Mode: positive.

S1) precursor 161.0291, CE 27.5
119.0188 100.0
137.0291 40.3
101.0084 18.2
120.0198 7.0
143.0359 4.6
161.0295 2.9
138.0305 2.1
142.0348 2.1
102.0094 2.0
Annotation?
Likely magnesium adduct ion: MgC4H9O5+.

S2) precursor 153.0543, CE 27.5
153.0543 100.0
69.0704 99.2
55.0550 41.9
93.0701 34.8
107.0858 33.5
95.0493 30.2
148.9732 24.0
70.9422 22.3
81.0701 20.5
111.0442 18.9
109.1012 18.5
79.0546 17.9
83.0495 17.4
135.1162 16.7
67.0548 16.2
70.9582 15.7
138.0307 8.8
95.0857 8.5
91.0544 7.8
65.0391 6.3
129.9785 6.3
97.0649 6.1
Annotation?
Likely formula C8H8O3 ([M+H]+, ion C8H9O3+).
Fragment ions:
  55.0550 C4H7+ (C4H2O3 lost)
  65.0391 C5H5+ (C3H4O3 lost)
  67.0548 C5H7+ (C3H2O3 lost)
  69.0704 C5H9+ (C3O3 lost)
  79.0546 C6H7+ (C2H2O3 lost)
  81.0701 C6H9+ (C2O3 lost)
  83.0495 C5H7O+ (C3H2O2 lost)
  91.0544 C7H7+ (CH2O3 lost)
  95.0493 C6H7O+ (C2H2O2 lost)
  97.0649 C6H9O+ (C2O2 lost)
  111.0442 C6H7O2+ (C2H2O lost)
  153.0543 C8H9O3+ precursor

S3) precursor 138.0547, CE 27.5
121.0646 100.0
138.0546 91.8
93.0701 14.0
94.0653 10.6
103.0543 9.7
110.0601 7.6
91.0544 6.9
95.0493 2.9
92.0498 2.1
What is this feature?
Composition C7H8NO2+; not identified further. Much of the strong signal is not assigned to this ion.

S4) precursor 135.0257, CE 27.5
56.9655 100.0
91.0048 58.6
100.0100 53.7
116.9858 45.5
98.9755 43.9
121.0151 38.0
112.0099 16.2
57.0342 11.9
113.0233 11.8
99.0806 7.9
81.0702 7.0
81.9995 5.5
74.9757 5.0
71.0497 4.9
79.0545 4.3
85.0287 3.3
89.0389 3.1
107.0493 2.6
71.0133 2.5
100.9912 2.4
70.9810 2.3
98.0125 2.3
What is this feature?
No confident match or formula.

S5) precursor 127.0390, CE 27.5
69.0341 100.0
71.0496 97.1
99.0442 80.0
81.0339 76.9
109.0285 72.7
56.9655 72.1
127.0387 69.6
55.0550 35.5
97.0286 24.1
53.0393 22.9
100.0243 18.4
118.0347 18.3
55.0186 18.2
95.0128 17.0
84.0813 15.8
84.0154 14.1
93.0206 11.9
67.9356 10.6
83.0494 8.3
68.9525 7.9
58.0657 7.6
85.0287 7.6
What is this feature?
Precursor loses H2O to 109.0285, CO to 99.0442, CH2O to 97.0286, CH2O2 to 81.0339. Low-mass fragments fit 109.0285 C6H5O2+, 99.0442 C5H7O2+, 97.0286 C5H5O2+, 95.0128 C5H3O2+, 85.0287 C4H5O2+, 83.0494 C5H7O+, 81.0339 C5H5O+, 71.0496 C4H7O+.

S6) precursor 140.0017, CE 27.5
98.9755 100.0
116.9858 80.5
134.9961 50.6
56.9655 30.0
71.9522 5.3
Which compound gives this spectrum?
Reads as inorganic or metal-containing ion.

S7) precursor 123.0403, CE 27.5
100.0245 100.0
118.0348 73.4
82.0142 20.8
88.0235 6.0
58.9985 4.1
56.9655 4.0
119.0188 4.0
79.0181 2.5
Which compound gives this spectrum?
Likely magnesium adduct ion: MgC4H7N2O+.

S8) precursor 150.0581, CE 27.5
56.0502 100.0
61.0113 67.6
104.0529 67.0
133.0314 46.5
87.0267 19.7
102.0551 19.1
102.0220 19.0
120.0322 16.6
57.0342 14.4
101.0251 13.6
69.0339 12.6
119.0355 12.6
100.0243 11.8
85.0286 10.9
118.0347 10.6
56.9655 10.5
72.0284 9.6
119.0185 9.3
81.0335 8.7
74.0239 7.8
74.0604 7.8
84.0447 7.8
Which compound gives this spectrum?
[M+H]+ of C5H11NO2S, probably Methionine, CSCCC(N)C(=O)O. Likely class: Carboxylic acids and derivatives.
Chance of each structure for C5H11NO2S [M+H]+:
  Methionine, CSCCC(N)C(=O)O (87%)
  not listed (13%)
Fragment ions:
  56.0502 C3H6N+ (C2H6O2S lost)
  57.0342 C3H5O+ (C2H7NOS lost)
  61.0113 C2H5S+ (C3H7NO2 lost)
  69.0339 C4H5O+ (CH7NOS lost)
  74.0239 C2H4NO2+ (C3H8S lost)
  74.0604 C3H8NO+ (C2H4OS lost)
  81.0335 C5H5O+ (H7NOS lost)
  84.0447 C4H6NO+ (CH6OS lost)
  85.0286 C4H5O2+ (CH7NS lost)
  87.0267 C4H7S+ (CH5NO2 lost)
  102.0551 C4H8NO2+ (CH4S lost)
  104.0529 C4H10NS+ (CH2O2 lost)
  133.0314 C5H9O2S+ (NH3 lost)

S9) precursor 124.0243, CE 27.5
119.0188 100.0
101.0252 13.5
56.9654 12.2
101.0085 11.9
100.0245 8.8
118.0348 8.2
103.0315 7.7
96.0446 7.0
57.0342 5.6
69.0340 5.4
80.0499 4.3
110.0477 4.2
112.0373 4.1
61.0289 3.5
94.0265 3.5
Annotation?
Likely magnesium adduct ion: MgC4H6NO2+.

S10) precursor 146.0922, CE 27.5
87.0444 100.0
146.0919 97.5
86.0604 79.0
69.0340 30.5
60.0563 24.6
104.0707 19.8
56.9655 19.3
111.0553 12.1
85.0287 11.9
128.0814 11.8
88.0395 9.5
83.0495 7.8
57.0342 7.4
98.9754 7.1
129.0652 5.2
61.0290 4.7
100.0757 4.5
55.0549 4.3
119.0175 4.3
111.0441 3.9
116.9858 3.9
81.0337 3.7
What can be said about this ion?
[M+H]+ of C5H11N3O2, probably 4-guanidinobutanoic acid, NC(N)=NCCCC(=O)O. Likely class: Carboxylic acids and derivatives.
Chance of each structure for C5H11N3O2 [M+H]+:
  4-guanidinobutanoic acid, NC(N)=NCCCC(=O)O (72%)
  not listed (28%)
Fragment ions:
  55.0549 C4H7+ (CH5N3O2 lost)
  57.0342 C3H5O+ (C2H7N3O lost)
  61.0290 C2H5O2+ (C3H7N3 lost)
  69.0340 C4H5O+ (CH7N3O lost)
  85.0287 C4H5O2+ (CH7N3 lost)
  86.0604 C4H8NO+ (CH4N2O lost)
  87.0444 C4H7O2+ (CH5N3 lost)
  88.0395 C3H6NO2+ (C2H6N2 lost)
  104.0707 C4H10NO2+ (CH2N2 lost)
  111.0553 C5H7N2O+ (H2O + NH3 lost)
  128.0814 C5H10N3O+ (H2O lost)
  129.0652 C5H9N2O2+ (NH3 lost)
  146.0919 C5H12N3O2+ precursor

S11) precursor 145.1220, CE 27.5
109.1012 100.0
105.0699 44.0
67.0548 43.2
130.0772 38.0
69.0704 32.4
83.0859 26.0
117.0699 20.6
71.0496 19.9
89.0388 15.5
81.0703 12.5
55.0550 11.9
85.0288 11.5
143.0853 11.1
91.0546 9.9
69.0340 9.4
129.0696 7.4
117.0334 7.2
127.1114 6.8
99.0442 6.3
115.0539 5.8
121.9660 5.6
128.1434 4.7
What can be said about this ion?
Likely formula C8H16O2 ([M+H]+, ion C8H17O2+).
Fragment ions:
  55.0550 C4H7+ (C4H10O2 lost)
  67.0548 C5H7+ (C3H10O2 lost)
  69.0340 C4H5O+ (C4H12O lost)
  69.0704 C5H9+ (C3H8O2 lost)
  71.0496 C4H7O+ (C4H10O lost)
  81.0703 C6H9+ (C2H8O2 lost)
  83.0859 C6H11+ (C2H6O2 lost)
  109.1012 C8H13+ (2 H2O lost)
  127.1114 C8H15O+ (H2O lost)

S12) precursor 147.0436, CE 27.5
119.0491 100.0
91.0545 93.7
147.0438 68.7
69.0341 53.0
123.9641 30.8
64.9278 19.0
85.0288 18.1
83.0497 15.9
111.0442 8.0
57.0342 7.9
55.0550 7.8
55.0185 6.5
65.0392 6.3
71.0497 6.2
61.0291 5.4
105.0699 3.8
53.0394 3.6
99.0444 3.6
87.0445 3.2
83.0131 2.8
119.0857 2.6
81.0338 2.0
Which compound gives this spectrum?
Tentative composition C9H7O2+. This spectrum alone may not be enough to confirm it.
Fragment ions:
  55.0185 C3H3O+ (C6H4O lost)
  65.0392 C5H5+ (C4H2O2 lost)
  91.0545 C7H7+ (C2O2 lost)
  119.0491 C8H7O+ (CO lost)
  147.0438 C9H7O2+ precursor

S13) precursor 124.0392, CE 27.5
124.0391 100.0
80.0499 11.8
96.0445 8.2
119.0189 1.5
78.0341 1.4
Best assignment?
Tentatively nicotinic acid, O=C(O)c1cccnc1 (C6H5NO2, [M+H]+). Likely class: Pyridines and derivatives.
Chance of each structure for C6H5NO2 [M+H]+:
  nicotinic acid, O=C(O)c1cccnc1 (60%)
  Isonicotinic acid, O=C(O)c1ccncc1 (15%)
  not listed (25%)
Fragment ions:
  78.0341 C5H4N+ (CH2O2 lost)
  80.0499 C5H6N+ (CO2 lost)
  96.0445 C5H6NO+ (CO lost)
  124.0391 C6H6NO2+ precursor

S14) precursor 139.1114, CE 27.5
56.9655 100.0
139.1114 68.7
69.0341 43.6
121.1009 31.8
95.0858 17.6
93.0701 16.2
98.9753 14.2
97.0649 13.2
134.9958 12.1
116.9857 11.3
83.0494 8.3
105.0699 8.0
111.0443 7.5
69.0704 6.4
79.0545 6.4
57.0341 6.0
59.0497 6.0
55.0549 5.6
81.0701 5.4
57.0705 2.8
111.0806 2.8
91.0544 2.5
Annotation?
Likely formula C9H14O ([M+H]+, ion C9H15O+).

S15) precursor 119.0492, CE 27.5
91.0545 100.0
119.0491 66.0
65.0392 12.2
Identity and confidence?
Tentative composition C8H7O+.
Chance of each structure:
  Benzofuran, c1ccc2occc2c1 as [M+H]+ (27%)
  Phenylacetic acid, O=C(O)Cc1ccccc1 as [M+H-H2O]+ (5%)
  Isobenzofuran, c1ccc2cocc2c1 as [M+H]+ (3%)
  not listed (65%)
Fragment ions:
  65.0392 C5H5+ (C3H2O lost)
  91.0545 C7H7+ (CO lost)
  119.0491 C8H7O+ precursor

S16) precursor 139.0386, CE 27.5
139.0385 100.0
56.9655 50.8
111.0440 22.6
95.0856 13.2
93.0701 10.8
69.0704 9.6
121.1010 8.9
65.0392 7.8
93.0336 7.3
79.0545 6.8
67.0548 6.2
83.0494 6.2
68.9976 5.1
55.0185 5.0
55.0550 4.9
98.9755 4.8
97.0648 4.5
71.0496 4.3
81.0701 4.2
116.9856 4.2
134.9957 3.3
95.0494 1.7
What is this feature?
Tentative composition C7H7O3+. This spectrum alone may not be enough to confirm it.

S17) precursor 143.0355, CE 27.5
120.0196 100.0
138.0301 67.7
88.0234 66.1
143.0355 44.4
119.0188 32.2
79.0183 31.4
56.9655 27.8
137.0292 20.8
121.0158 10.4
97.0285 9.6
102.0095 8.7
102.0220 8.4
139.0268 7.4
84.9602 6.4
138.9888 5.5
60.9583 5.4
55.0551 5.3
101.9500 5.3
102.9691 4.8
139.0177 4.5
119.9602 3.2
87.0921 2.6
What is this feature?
Low-mass fragments fit 97.0285 C5H5O2+, 79.0183 C5H3O+.

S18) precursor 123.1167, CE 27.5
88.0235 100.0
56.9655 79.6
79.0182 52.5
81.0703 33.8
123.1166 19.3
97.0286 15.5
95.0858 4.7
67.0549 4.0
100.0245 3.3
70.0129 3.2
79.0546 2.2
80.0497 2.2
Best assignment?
Tentative composition C9H15+. Much of the strong signal is not assigned to this ion.

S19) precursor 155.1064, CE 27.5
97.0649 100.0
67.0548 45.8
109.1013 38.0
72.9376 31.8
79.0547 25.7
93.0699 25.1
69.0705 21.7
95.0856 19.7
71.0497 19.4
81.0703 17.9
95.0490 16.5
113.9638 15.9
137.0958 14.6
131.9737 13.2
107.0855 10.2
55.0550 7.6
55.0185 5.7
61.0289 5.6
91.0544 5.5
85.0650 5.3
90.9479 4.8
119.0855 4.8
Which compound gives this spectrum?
Likely formula C9H14O2 ([M+H]+, ion C9H15O2+).
Chance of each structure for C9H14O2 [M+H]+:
  non-7-ene-2,4-dione, CC=CCCC(=O)CC(C)=O (19%)
  4-methyloct-3-ene-2,7-dione, CC(=O)C=C(C)CCC(C)=O (11%)
  3-ethylideneheptane-2,6-dione, CC=C(CCC(C)=O)C(C)=O (8%)
  not listed (62%)
Fragment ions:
  55.0185 C3H3O+
  55.0550 C4H7+
  61.0289 C2H5O2+ (C7H10 lost)
  67.0548 C5H7+ (C4H8O2 lost)
  69.0705 C5H9+ (C4H6O2 lost)
  71.0497 C4H7O+ (C5H8O lost)
  79.0547 C6H7+ (C3H8O2 lost)
  81.0703 C6H9+ (C3H6O2 lost)
  85.0650 C5H9O+ (C4H6O lost)
  91.0544 C7H7+ (C2H8O2 lost)
  93.0699 C7H9+ (C2H6O2 lost)
  95.0490 C6H7O+ (C3H8O lost)
  95.0856 C7H11+ (C2H4O2 lost)
  97.0649 C6H9O+ (C3H6O lost)
  107.0855 C8H11+ (CH4O2 lost)
  109.1013 C8H13+ (CH2O2 lost)
  119.0855 C9H11+ (2 H2O lost)
  137.0958 C9H13O+ (H2O lost)

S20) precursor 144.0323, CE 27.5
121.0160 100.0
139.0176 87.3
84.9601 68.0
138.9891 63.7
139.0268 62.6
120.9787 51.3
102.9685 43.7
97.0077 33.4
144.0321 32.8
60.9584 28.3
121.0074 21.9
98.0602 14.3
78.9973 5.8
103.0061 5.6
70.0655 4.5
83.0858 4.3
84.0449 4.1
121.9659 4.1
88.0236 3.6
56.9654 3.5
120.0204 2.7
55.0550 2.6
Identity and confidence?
Precursor loses C3H9N to 84.9601.

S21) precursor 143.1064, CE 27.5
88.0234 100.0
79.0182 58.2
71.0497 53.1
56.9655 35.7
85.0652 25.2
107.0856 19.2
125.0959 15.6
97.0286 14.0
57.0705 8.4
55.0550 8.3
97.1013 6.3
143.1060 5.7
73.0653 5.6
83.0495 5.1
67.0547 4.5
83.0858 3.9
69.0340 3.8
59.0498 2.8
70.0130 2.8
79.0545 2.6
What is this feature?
Likely formula C8H14O2 ([M+H]+, ion C8H15O2+). Much of the strong signal is not assigned to this ion.

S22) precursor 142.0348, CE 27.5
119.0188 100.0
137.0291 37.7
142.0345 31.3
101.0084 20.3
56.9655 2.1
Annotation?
Likely magnesium adduct ion: MgC4H8NO3+.

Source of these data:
Organism listed for the study: Nerium oleander
Acquired on: Q Exactive
Study: Reference metabolome of Nerium oleander, several tissues, redundant spectra removed
